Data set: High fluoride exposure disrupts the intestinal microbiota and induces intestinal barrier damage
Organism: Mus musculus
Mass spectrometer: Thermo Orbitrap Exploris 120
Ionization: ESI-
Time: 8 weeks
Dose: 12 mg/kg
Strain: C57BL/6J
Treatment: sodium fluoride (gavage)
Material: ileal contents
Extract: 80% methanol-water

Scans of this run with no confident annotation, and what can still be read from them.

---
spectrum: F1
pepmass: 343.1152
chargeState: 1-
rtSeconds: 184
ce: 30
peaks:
  300.1090: 100.00  # C14H14N5O3- loss of HNCO
  262.1065: 6.72
  258.0881: 45.73  # C13H12N3O3- loss of C2H3N3O
  254.0348: 6.04
  213.0346: 6.34
  163.0618: 35.45  # C7H7N4O-
  148.0401: 34.01  # C8H6NO2-
  136.0402: 25.17  # C7H6NO2-
  133.0092: 5.86
  113.0243: 6.75  # C5H5O3-
  111.0308: 17.72
  92.9494: 6.81
  74.1042: 6.65
Annotation: [M-H]- of C15H16N6O4; best candidate, uncertain: Nc1nc2c(c(=O)[nH]1)N(C=O)C(CNc1ccc(C(=O)O)cc1)CN2. Estimated probability 0.51.
Ranked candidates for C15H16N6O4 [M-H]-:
  51% Nc1nc2c(c(=O)[nH]1)N(C=O)C(CNc1ccc(C(=O)O)cc1)CN2
  4% Nc1nc2c(c(=O)[nH]1)NC(CN(C=O)c1ccc(C(=O)O)cc1)CN2
  45% something else

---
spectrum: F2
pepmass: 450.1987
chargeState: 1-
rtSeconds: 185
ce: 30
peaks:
  450.1994: 100.00  # precursor
  406.2065: 8.96
  335.1714: 13.72  # C16H23N4O4-
  264.0990: 12.55  # C12H14N3O4-
  238.0828: 61.62  # C10H12N3O4-
  221.2433: 4.66
  211.1087: 56.10  # C10H15N2O3-
  207.0765: 5.16  # C10H11N2O3-
  193.0361: 6.79  # C7H5N4O3-
  127.0514: 19.24  # C5H7N2O2-
  126.0194: 12.15  # C5H4NO3-
  114.0557: 10.91  # C5H8NO2-
  80.9651: 6.38
  50.0228: 4.57
Annotation: Best ion formula, uncertain: C20H28N5O7-. Estimated probability 0.86.

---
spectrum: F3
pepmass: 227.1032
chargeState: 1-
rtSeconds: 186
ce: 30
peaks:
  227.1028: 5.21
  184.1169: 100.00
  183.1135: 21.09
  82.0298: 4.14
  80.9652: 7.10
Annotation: Composition C10H15N2O4-; not identified further. May be an in-source fragment. Some main peaks are unassigned, so the spectrum may be mixed.

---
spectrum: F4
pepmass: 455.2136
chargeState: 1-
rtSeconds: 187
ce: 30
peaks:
  227.1033: 100.00  # C10H15N2O4-
  183.1139: 7.14  # C9H15N2O2-
Annotation: Best ion formula, uncertain: C20H31N4O8-. Estimated probability 0.88.

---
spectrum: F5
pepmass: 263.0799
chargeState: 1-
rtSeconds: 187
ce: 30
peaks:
  227.1035: 100.00  # C10H15N2O4- loss of HCl
  203.0827: 8.60
  183.1137: 13.40  # C9H15N2O2- loss of CHClO2
  181.0876: 6.12
  137.0969: 5.80  # C9H13O-
  85.0293: 5.00  # C4H5O2-
  80.9651: 18.21
  79.9574: 5.38
Annotation: Best ion formula, uncertain: C10H16ClN2O4-. Estimated probability 0.66.

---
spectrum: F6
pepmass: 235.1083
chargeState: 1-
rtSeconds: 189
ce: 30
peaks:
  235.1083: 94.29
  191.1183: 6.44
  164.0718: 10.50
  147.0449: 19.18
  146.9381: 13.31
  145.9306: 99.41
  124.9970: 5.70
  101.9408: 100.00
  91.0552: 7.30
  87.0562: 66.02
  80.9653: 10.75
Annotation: [M-H]- of C12H16N2O3; probably Ala-phe, CC(N)C(=O)NC(Cc1ccccc1)C(=O)O or a near isomer. Some main peaks are unassigned, so the spectrum may be mixed.

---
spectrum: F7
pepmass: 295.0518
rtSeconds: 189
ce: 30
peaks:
  259.0752: 100.00  # C10H15N2O4S- loss of HCl
  215.0859: 10.88  # C9H15N2O2S- loss of CHClO2
  211.0718: 6.87  # C9H11N2O4- loss of CH5ClS
  167.0825: 8.37  # C8H11N2O2-
  128.0350: 4.69  # C5H6NO3-
  80.9651: 4.27  # HO3S-
Annotation: [M+Cl]- of C10H16N2O4S; probably PyroGlu-Met, CSCCC(NC(=O)C1CCC(=O)N1)C(=O)O or a near isomer. Estimated probability 0.71.
Ranked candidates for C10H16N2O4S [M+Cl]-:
  21% PyroGlu-Met, CSCCC(NC(=O)C1CCC(=O)N1)C(=O)O
  79% something else

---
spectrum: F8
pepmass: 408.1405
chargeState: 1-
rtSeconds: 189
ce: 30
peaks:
  390.1289: 22.69  # C18H20N3O7- loss of H2O
  373.1033: 100.00  # C18H17N2O7- loss of H2O + NH3
  329.1142: 18.23  # C17H17N2O5- loss of CH5NO3
  261.0869: 20.96  # C13H13N2O4-
  244.0611: 17.69  # C13H10NO4-
  232.0977: 11.42  # C13H14NO3-
  227.9875: 5.51
  214.0884: 24.62
  146.0456: 32.06  # C5H8NO4-
  141.1759: 4.77
  128.0352: 21.36  # C5H6NO3-
  113.0356: 6.23  # C4H5N2O2-
  96.0093: 9.70  # C4H2NO2-
Annotation: Tentatively Asp-Phe-Glu, NC(CC(=O)O)C(=O)NC(Cc1ccccc1)C(=O)NC(CCC(=O)O)C(=O)O or a related isomer (C18H23N3O8, [M-H]-). Likely class: Polypeptides. Estimated probability 0.61.
Ranked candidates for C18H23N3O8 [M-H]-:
  61% Asp-Phe-Glu, NC(CC(=O)O)C(=O)NC(Cc1ccccc1)C(=O)NC(CCC(=O)O)C(=O)O
  39% something else

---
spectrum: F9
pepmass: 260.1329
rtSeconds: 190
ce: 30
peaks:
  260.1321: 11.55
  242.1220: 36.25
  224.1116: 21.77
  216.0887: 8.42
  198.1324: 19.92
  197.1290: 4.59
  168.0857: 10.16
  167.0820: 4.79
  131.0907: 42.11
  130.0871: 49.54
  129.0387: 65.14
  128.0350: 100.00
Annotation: Composition C11H19N2O5-; not identified further. What was isolated is the M+1 isotope of that ion.

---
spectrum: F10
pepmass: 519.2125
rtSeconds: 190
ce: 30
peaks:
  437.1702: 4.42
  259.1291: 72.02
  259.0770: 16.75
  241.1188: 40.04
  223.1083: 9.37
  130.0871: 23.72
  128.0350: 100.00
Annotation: No formula scored well. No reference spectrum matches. The spectrum may be mixed.

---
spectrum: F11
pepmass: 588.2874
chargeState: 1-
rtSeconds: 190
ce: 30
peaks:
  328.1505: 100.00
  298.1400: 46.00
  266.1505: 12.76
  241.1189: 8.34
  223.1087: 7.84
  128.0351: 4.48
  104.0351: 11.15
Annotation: No formula scored well. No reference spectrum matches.

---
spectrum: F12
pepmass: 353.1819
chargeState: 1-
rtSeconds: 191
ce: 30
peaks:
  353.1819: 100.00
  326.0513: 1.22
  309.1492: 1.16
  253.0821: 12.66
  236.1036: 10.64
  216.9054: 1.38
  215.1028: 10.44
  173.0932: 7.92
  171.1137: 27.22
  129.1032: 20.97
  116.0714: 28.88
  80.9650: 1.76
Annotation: Ranked ion formulas (unconfirmed): C16H25N4O5-, score 0.81. Top candidate: [M-H]- of C16H26N4O5. If C16H25N4O5-: fragment formulas: 253.0821 C11H13N2O5-, 236.1036 C11H14N3O3-, 215.1028 C9H15N2O4-, 173.0932 C7H13N2O3-, 171.1137 C8H15N2O2-, 129.1032 C6H13N2O-, 116.0714 C5H10NO2-. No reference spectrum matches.

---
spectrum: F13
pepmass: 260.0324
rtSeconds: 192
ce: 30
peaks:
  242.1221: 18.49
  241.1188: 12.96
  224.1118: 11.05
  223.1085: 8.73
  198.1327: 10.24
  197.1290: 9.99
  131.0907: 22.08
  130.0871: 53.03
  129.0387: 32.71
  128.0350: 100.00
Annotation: Composition C10H11ClNO5-; not identified further. Another ion of the same compound would help confirm this. Some main peaks are unassigned, so the spectrum may be mixed. The spectrum may be mixed.

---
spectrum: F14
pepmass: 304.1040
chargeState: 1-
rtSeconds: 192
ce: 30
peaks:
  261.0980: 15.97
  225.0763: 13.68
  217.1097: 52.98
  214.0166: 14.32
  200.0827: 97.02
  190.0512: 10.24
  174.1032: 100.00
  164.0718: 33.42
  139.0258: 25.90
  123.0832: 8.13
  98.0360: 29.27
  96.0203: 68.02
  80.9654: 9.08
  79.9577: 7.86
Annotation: Precursor loses HNCO to 261.0980. No formula scored well. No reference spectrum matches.

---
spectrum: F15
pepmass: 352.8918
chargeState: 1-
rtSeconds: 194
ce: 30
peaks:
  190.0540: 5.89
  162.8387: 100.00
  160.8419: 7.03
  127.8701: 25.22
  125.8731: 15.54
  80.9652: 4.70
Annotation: Likely inorganic or metal-containing ion. Estimated probability 0.80.

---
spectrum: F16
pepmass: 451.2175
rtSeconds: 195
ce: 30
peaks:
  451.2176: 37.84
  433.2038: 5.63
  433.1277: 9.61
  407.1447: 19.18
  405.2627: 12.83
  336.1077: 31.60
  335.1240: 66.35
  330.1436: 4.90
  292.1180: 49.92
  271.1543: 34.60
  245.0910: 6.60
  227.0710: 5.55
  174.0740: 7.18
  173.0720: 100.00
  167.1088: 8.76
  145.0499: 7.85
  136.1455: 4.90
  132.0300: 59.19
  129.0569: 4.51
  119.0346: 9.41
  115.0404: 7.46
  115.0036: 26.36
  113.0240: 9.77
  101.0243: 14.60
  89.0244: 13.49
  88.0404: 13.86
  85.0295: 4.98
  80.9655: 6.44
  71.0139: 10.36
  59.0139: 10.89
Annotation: Best ion formula, uncertain: C20H35O11-. Another ion of the same compound would help confirm this. The spectrum may be mixed.
